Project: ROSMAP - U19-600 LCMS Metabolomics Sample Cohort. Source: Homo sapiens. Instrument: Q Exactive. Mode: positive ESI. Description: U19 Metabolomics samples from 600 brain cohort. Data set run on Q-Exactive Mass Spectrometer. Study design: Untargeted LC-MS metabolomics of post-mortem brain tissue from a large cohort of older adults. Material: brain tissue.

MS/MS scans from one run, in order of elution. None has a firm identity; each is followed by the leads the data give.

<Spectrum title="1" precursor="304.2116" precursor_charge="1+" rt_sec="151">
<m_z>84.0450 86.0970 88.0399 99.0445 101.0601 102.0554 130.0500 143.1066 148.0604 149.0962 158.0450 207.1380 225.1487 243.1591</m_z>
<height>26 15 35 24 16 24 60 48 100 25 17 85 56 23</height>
<ion>"C4H6NO+" "C5H12N+" "C3H6NO2+" "C5H7O2+" "C5H9O2+" "C4H8NO2+" "C5H8NO3+ (loss of C10H22O2)" "C8H15O2+ (loss of C7H15NO3)" "C5H10NO4+ (loss of C10H20O)" "C10H13O+ (loss of C5H17NO4)" "C6H8NO4+ (loss of C9H22O)" "C13H19O2+ (loss of C2H11NO3)" "C13H21O3+ (loss of C2H9NO2)" "C13H23O4+ (loss of C2H7NO)"</ion>
</Spectrum>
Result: Tentative composition C15H30NO5+.

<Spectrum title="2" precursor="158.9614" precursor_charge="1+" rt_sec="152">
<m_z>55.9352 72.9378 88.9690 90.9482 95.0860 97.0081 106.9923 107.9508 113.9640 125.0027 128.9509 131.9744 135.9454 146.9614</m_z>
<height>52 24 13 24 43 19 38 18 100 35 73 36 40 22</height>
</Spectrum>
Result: Reads as inorganic or metal-containing ion.

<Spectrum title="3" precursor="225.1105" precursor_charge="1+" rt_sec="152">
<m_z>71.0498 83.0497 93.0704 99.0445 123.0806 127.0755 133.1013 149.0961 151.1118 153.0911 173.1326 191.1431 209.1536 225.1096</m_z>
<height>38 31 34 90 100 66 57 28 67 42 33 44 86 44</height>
<ion>"C4H7O+ (loss of C6H11NaO3)" "C5H7O+ (loss of C5H11NaO3)" "C7H9+ (loss of C3H9NaO4)" "C5H7O2+ (loss of C5H11NaO2)" "C8H11O+ (loss of C2H7NaO3)" "C7H11O2+ (loss of C3H7NaO2)" "C10H13+ (loss of H5NaO4)" "C10H13O+ (loss of H5NaO3)" "C10H15O+ (loss of H3NaO3)" "C9H13O2+ (loss of CH5NaO2)" "" "" "" "precursor"</ion>
</Spectrum>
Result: Tentative composition C10H18NaO4+. The call may need more than this one scan.

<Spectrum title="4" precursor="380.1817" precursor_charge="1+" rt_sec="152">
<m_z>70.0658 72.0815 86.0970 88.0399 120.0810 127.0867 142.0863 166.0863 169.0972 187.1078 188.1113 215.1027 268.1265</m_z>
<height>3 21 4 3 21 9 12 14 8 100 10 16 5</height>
<ion>"" "C4H10N+" "" "" "C8H10N+" "C6H11N2O+" "C7H12NO2+" "C9H12NO2+" "C8H13N2O2+" "C8H15N2O3+ (loss of C10H11NO3)" "" "C9H15N2O4+ (loss of C9H11NO2)" ""</ion>
</Spectrum>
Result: [M+H]+ of C18H25N3O6; a weak lead is Asp-Val-Phe, CC(C)C(NC(=O)C(N)CC(=O)O)C(=O)NC(Cc1ccccc1)C(=O)O or something close to it. Class: Polypeptides.
Candidates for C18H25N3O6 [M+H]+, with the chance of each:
- Asp-Val-Phe, CC(C)C(NC(=O)C(N)CC(=O)O)C(=O)NC(Cc1ccccc1)C(=O)O, p=0.68
- not listed, p=0.32

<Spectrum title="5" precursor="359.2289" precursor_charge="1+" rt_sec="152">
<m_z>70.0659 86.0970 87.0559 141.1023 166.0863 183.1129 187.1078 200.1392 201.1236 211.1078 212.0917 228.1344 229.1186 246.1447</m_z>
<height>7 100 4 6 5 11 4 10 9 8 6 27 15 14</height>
<ion>"C4H8N+" "C5H12N+" "C3H7N2O+" "C7H13N2O+" "C9H12NO2+ (loss of C7H19N3O3)" "C9H15N2O2+ (loss of C7H16N2O3)" "C8H15N2O3+ (loss of C8H16N2O2)" "C9H18N3O2+ (loss of C7H13NO3)" "C9H17N2O3+ (loss of C7H14N2O2)" "C10H15N2O3+ (loss of C6H16N2O2)" "C10H14NO4+ (loss of C6H17N3O)" "C10H18N3O3+ (loss of C6H13NO2)" "C10H17N2O4+ (loss of C6H14N2O)" "C10H20N3O4+ (loss of C6H11NO)"</ion>
</Spectrum>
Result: [M+H]+ of C16H30N4O5; a weak lead is Leu-Asn-Ile, CCC(C)C(NC(=O)C(CC(N)=O)NC(=O)C(N)CC(C)C)C(=O)O or something close to it.
Candidates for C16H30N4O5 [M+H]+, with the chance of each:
- Leu-Asn-Ile, CCC(C)C(NC(=O)C(CC(N)=O)NC(=O)C(N)CC(C)C)C(=O)O, p=0.17
- Ile-Asn-Ile, CCC(C)C(N)C(=O)NC(CC(N)=O)C(=O)NC(C(=O)O)C(C)CC, p=0.12
- Ile-Asn-Leu, CCC(C)C(N)C(=O)NC(CC(N)=O)C(=O)NC(CC(C)C)C(=O)O, p=0.07
- Leu-Asn-Leu, CC(C)CC(N)C(=O)NC(CC(N)=O)C(=O)NC(CC(C)C)C(=O)O, p=0.06
- not listed, p=0.58

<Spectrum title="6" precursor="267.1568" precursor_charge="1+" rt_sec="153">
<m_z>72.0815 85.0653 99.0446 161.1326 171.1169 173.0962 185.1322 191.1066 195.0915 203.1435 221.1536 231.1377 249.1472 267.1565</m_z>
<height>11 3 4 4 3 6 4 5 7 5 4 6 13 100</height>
<ion>"" "C5H9O+ (loss of C8H15NaO3)" "C5H7O2+ (loss of C8H17NaO2)" "C12H17+ (loss of CH7NaO4)" "C13H15+ (loss of H9NaO4)" "" "" "" "" "" "" "" "C13H22NaO3+ (loss of H2O)" "precursor"</ion>
</Spectrum>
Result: C13H24NaO4+; most likely C13H24O4 as [M+Na]+. No structure assigned. This scan alone may not settle the call.

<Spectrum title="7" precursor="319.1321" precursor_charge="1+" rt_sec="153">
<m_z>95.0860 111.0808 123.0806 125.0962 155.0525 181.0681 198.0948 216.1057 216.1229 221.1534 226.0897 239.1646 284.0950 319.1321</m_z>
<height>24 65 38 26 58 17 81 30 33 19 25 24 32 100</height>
<ion>"C7H11+" "C7H11O+" "C8H11O+ (loss of C5H12N2O4S)" "C8H13O+ (loss of C5H10N2O4S)" "C8H11OS+ (loss of C5H12N2O4)" "C10H13OS+ (loss of C3H10N2O4)" "C10H16NOS+ (loss of C3H7NO4)" "C10H18NO2S+ (loss of C3H5NO3)" "C10H18NO4+ (loss of C3H5NOS)" "" "C11H16NO2S+ (loss of C2H7NO3)" "" "C13H18NO4S+ (loss of H2O + NH3)" "precursor"</ion>
</Spectrum>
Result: Tentative composition C13H23N2O5S+.
Candidates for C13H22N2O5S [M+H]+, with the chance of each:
- O=C(O)CCCCCCC1NC(C(=O)NCC(=O)O)CS1 (in silico), p=0.12
- not listed, p=0.88

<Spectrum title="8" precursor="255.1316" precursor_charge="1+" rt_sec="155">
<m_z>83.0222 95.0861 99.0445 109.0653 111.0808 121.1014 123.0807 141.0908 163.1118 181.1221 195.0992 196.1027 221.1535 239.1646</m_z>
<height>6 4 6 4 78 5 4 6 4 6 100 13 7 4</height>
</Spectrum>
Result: Small ions: 111.0808 C7H11O+, 99.0445 C5H7O2+. Formula: undetermined. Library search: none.

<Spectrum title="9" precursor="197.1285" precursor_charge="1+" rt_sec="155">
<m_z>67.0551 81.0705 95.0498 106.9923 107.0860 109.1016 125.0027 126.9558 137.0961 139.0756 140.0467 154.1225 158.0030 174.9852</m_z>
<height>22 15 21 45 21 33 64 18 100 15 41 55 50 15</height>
<ion>"C5H7+ (loss of C5H10N2O2)" "C6H9+ (loss of C4H8N2O2)" "C6H7O+ (loss of C4H10N2O)" "" "C8H11+ (loss of C2H6N2O2)" "C8H13+ (loss of C2H4N2O2)" "" "" "C9H13O+ (loss of CH4N2O)" "C8H11O2+ (loss of C2H6N2)" "" "C9H16NO+ (loss of HNCO)" "" ""</ion>
</Spectrum>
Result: Tentative composition C10H17N2O2+.

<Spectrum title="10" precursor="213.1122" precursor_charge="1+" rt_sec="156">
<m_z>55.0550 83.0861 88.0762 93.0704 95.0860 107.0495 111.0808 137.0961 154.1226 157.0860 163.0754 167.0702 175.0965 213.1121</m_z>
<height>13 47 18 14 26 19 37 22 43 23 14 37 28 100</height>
<ion>"C4H7+ (loss of C7H10O4)" "C6H11+ (loss of C5H6O4)" "" "C7H9+ (loss of C4H8O4)" "C7H11+ (loss of C4H6O4)" "C7H7O+ (loss of C4H10O3)" "C7H11O+ (loss of C4H6O3)" "C9H13O+ (loss of C2H4O3)" "" "C8H13O3+ (loss of C3H4O)" "C10H11O2+ (loss of CH6O2)" "C9H11O3+ (loss of C2H6O)" "C8H15O4+ (loss of C3H2)" "precursor"</ion>
</Spectrum>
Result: C11H17O4+; most likely C11H16O4 as [M+H]+. No structure assigned.

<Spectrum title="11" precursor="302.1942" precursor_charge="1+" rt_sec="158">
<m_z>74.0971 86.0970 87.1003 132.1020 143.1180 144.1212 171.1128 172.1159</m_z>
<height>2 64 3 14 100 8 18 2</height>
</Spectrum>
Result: Small ions: 143.1180 C7H15N2O+, 132.1020 C6H14NO2+, 86.0970 C5H12N+. Formula: undetermined. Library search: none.

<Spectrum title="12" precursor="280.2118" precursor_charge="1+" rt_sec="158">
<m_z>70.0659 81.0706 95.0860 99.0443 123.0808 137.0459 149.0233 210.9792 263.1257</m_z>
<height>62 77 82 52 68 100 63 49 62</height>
<ion>"C4H8N+" "C6H9+ (loss of C7H21NO5)" "C7H11+ (loss of C6H19NO5)" "C5H7O2+ (loss of C8H23NO3)" "C8H11O+ (loss of C5H19NO4)" "" "" "" ""</ion>
</Spectrum>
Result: Tentative composition C13H30NO5+. This ion alone may not settle the call.

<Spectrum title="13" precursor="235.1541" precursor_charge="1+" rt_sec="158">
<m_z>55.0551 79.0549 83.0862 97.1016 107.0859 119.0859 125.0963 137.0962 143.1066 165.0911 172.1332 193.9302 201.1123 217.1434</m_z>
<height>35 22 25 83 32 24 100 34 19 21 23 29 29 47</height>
<ion>"C4H7+ (loss of C7H16O5)" "C6H7+ (loss of C5H16O5)" "C6H11+ (loss of C5H12O5)" "C7H13+ (loss of C4H10O5)" "C8H11+ (loss of C3H12O5)" "C9H11+ (loss of C2H12O5)" "C8H13O+ (loss of C3H10O4)" "C9H13O+ (loss of C2H10O4)" "C8H15O2+ (loss of C3H8O3)" "C10H13O2+ (loss of CH10O3)" "" "" "C10H17O4+ (loss of CH6O)" "C11H21O4+ (loss of H2O)"</ion>
</Spectrum>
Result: A weak lead: MG 8:0;O, C11H22O5, [M+H]+.

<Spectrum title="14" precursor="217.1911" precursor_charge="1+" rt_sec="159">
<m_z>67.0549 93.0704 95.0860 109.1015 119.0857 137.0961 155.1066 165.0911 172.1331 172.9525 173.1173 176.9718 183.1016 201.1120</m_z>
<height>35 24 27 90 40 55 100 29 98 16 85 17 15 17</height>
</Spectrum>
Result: Tentative composition C11H25N2O2+. This ion alone may not settle the call. Much of the strong signal is not assigned to this ion.

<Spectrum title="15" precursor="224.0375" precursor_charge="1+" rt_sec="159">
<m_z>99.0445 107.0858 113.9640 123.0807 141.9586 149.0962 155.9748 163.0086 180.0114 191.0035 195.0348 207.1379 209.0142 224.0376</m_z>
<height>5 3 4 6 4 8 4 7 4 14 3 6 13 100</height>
<ion>"C5H7O2+ (loss of C5H3NOS)" "" "C3NO2S+ (loss of C7H10O)" "" "" "" "" "C8H5NOS+•" "C8H6NO2S+ (loss of C2H4O)" "C9H5NO2S+•" "C9H9NO2S+•" "" "C9H7NO3S+•" "precursor"</ion>
</Spectrum>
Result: C10H10NO3S+; most likely C10H9NO3S as [M+H]+. No structure assigned.

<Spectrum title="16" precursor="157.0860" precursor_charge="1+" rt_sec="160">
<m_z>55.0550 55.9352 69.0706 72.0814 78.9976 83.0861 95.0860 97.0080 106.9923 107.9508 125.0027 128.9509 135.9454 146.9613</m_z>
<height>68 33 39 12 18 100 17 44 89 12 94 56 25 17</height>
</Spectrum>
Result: C8H13O3+; most likely C8H12O3 as [M+H]+. No structure assigned. Much of the strong signal is not assigned to this ion.

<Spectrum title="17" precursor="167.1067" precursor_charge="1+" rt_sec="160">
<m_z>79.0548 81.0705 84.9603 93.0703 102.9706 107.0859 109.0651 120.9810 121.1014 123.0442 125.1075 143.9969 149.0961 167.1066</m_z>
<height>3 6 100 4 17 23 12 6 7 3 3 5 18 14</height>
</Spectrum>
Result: C10H15O2+; most likely C10H14O2 as [M+H]+. No structure assigned.

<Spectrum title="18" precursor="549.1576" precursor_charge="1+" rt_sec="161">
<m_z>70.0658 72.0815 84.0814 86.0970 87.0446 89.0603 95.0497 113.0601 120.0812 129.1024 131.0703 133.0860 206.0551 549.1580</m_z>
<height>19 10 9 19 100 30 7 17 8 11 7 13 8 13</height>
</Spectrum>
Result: Small ions: 133.0860 C6H13O3+, 131.0703 C6H11O3+, 129.1024 C6H13N2O+, 120.0812 C8H10N+, 113.0601 C6H9O2+, 95.0497 C6H7O+, 89.0603 C4H9O2+, 87.0446 C4H7O2+, 86.0970 C5H12N+, 84.0814 C5H10N+. Formula: undetermined. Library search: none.

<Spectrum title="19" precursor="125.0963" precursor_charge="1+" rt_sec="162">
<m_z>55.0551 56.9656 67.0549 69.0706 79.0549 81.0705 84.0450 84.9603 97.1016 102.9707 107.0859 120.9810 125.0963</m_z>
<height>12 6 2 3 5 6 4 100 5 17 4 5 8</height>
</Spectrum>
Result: Tentative composition C8H13O+. Possibly formed in the source. Much of the strong signal is not assigned to this ion.

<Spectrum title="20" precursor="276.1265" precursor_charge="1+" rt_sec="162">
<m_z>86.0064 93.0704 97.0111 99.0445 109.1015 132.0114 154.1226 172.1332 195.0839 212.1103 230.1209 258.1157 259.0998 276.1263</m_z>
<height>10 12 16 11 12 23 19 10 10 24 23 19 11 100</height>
<ion>"C3H4NS+ (loss of C9H18O4)" "C7H9+ (loss of C5H13NO4S)" "C5H5S+ (loss of C7H17NO4)" "C5H7O2+ (loss of C7H15NO2S)" "C8H13+ (loss of C4H9NO4S)" "C4H6NO2S+ (loss of C8H16O2)" "C9H16NO+ (loss of C3H6O3S)" "C9H18NO2+ (loss of C3H4O2S)" "C11H15OS+ (loss of CH7NO3)" "C11H18NOS+ (loss of CH2O2 + H2O)" "C11H20NO2S+ (loss of CH2O2)" "C12H20NO3S+ (loss of H2O)" "C12H19O4S+ (loss of NH3)" "precursor"</ion>
</Spectrum>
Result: [M+H]+ of C12H21NO4S; best candidate, uncertain: 2-(7-carboxyheptyl)-1,3-thiazolidine-4-carboxylic acid, O=C(O)CCCCCCCC1NC(C(=O)O)CS1.
Candidates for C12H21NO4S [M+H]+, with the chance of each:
- 2-(7-carboxyheptyl)-1,3-thiazolidine-4-carboxylic acid, O=C(O)CCCCCCCC1NC(C(=O)O)CS1, p=0.68
- not listed, p=0.32

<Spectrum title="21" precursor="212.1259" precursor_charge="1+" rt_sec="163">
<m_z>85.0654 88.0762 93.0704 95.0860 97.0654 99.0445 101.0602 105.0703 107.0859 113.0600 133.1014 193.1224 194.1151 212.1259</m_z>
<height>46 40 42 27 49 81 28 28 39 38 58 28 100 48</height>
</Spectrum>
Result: Losses from the precursor: H2O to 194.1151. Small ions: 101.0602 C5H9O2+, 88.0762 C4H10NO+, 85.0654 C5H9O+. Formula: undetermined. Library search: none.

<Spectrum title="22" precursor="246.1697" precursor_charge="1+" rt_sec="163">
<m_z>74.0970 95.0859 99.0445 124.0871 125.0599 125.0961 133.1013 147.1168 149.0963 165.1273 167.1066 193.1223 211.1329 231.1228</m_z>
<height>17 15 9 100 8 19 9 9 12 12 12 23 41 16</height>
<ion>"" "C7H11+ (loss of C5H13NO4)" "C5H7O2+ (loss of C7H17NO2)" "" "C7H9O2+ (loss of C5H15NO2)" "C8H13O+ (loss of C4H11NO3)" "C10H13+ (loss of C2H11NO4)" "C11H15+ (loss of CH9NO4)" "C10H13O+ (loss of C2H11NO3)" "C11H17O+ (loss of CH7NO3)" "C10H15O2+ (loss of C2H9NO2)" "C12H17O2+ (loss of 2 H2O + NH3)" "C12H19O3+ (loss of H2O + NH3)" ""</ion>
</Spectrum>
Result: C12H24NO4+; most likely C12H20O4 as [M+NH4]+. No structure assigned.

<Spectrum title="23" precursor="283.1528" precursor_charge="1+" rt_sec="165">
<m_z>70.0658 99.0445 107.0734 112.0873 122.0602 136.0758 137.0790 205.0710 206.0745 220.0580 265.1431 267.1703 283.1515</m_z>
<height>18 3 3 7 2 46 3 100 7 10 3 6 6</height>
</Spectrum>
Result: Small ions: 136.0758 C8H10NO+, 112.0873 C5H10N3+. Formula: undetermined. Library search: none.

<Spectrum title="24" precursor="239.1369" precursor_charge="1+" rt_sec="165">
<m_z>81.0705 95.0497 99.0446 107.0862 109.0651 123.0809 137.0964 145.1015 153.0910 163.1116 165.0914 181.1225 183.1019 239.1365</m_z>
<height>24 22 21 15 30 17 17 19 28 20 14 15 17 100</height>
<ion>"C6H9+ (loss of C4H11N2NaO3)" "C6H7O+ (loss of C4H13N2NaO2)" "C5H7O2+ (loss of C5H13N2NaO)" "C8H11+ (loss of C2H9N2NaO3)" "C7H9O+ (loss of C3H11N2NaO2)" "C8H11O+ (loss of C2H9N2NaO2)" "C9H13O+ (loss of CH7N2NaO2)" "" "C9H13O2+ (loss of CH7N2NaO)" "" "C10H13O2+ (loss of H7N2NaO)" "" "C10H15O3+ (loss of H5N2Na)" "precursor"</ion>
</Spectrum>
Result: Tentative composition C10H20N2NaO3+. This ion alone may not settle the call.

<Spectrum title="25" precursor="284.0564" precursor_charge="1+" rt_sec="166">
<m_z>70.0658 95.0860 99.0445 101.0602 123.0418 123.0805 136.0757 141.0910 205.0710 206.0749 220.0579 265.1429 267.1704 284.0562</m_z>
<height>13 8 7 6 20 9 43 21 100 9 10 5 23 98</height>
<ion>"C4H8N+" "C7H11+ (loss of C3H2F3NO3S)" "C5H7O2+ (loss of C5H6F3NOS)" "C5H9O2+ (loss of C5H4F3NOS)" "C5H6F3+ (loss of C5H7NO3S)" "C8H11O+ (loss of C2H2F3NO2S)" "C8H10NO+ (loss of C2H3F3O2S)" "C8H13O2+ (loss of C2F3NOS)" "C9H10F3NO+•" "" "C9H9F3NO2+ (loss of CH4OS)" "" "" "precursor"</ion>
</Spectrum>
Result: [M+H]+ of C10H12F3NO3S; a weak lead is Cc1c(OCC(F)(F)F)ccnc1CS(=O)CO or something close to it.
Candidates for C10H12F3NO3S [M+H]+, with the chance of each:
- Cc1c(OCC(F)(F)F)ccnc1CS(=O)CO, p=0.19
- Cc1c(OCC(F)(F)F)ccnc1CS(C)(=O)=O, p=0.07
- not listed, p=0.74

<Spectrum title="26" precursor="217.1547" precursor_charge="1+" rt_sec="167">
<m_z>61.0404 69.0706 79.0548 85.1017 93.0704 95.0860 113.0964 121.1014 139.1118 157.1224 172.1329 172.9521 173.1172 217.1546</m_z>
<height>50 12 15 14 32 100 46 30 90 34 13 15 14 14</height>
<ion>"" "C5H9+ (loss of C5H12N2O3)" "C6H7+ (loss of C4H14N2O3)" "C6H13+ (loss of C4H8N2O3)" "C7H9+ (loss of C3H12N2O3)" "C7H11+ (loss of C3H10N2O3)" "C7H13O+ (loss of C3H8N2O2)" "C9H13+ (loss of CH8N2O3)" "C9H15O+ (loss of CH6N2O2)" "C9H17O2+ (loss of CH4N2O)" "C9H18NO2+ (loss of CH3NO)" "" "C9H17O3+ (loss of CH4N2)" "precursor"</ion>
</Spectrum>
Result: C10H21N2O3+; most likely C10H20N2O3 as [M+H]+. No structure assigned. This scan alone may not settle the call.

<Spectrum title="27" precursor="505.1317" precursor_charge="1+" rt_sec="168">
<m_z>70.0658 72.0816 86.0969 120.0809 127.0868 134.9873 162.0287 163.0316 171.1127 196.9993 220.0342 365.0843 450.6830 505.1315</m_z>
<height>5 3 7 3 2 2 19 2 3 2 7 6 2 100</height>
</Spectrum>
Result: Small ions: 171.1127 C8H15N2O2+, 127.0868 C6H11N2O+, 120.0809 C8H10N+, 86.0969 C5H12N+. Formula: undetermined. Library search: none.

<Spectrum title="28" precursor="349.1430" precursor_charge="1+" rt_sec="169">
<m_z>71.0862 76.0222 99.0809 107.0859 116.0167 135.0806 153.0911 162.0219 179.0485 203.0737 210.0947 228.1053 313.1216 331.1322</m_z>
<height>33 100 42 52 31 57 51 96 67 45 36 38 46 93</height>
<ion>"C5H11+" "C2H6NS+" "C6H11O+" "C8H11+" "C4H6NOS+" "C9H11O+" "C9H13O2+ (loss of C5H12N2O4S)" "C5H8NO3S+ (loss of C9H17NO3)" "C5H11N2O3S+ (loss of C9H14O3)" "C9H15O3S+ (loss of C5H10N2O3)" "C11H16NOS+ (loss of C3H9NO5)" "C11H18NO2S+ (loss of C3H7NO4)" "C14H21N2O4S+ (loss of 2 H2O)" "C14H23N2O5S+ (loss of H2O)"</ion>
</Spectrum>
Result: C14H25N2O6S+; most likely C14H24N2O6S as [M+H]+. No structure assigned. Class: Carboxylic acids and derivatives.
Candidates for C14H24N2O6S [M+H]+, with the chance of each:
- CCCCCC(=O)C(CC(=O)O)SCC(N)C(=O)NCC(=O)O (in silico), p=0.10
- not listed, p=0.90

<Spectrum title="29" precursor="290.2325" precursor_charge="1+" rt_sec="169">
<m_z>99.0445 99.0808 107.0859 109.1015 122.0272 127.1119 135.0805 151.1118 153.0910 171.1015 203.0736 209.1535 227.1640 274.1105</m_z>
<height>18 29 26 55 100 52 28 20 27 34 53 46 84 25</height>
<ion>"C5H7O2+ (loss of C10H25NO2)" "C6H11O+ (loss of C9H21NO3)" "C8H11+ (loss of C7H21NO4)" "C8H13+ (loss of C7H19NO4)" "" "C8H15O+ (loss of C7H17NO3)" "C9H11O+ (loss of C6H21NO3)" "C10H15O+ (loss of C5H17NO3)" "C9H13O2+ (loss of C6H19NO2)" "" "" "C13H21O2+ (loss of C2H11NO2)" "C13H23O3+ (loss of C2H9NO)" ""</ion>
</Spectrum>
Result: C15H32NO4+; most likely C15H28O4 as [M+NH4]+. No structure assigned.
